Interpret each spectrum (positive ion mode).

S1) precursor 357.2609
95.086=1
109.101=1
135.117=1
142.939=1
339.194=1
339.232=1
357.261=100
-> The ion is C18H38NaO5+. This ion alone may not settle the call. Observed at 1178 s.

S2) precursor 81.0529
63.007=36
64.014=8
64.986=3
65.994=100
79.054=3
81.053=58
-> Ion formula probably C5H6N+. What was isolated is the M+1 isotope of that ion. Observed at 1178 s.

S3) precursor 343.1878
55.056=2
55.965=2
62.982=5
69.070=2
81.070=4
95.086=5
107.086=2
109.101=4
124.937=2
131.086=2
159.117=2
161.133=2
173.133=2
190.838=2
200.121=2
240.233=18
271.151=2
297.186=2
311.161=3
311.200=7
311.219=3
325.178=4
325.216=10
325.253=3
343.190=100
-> Ion formula probably C19H28NaO4+. This ion alone may not settle the call. Observed at 1176 s.

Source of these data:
MS platform: Q Exactive HF
Study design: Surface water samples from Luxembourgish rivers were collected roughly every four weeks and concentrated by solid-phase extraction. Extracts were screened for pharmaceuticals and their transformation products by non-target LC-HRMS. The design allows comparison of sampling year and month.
Setting: river, Luxembourg monitoring
Method: LC-HRMS Q Exactive HF, positive mode
Material: river surface water
Extract: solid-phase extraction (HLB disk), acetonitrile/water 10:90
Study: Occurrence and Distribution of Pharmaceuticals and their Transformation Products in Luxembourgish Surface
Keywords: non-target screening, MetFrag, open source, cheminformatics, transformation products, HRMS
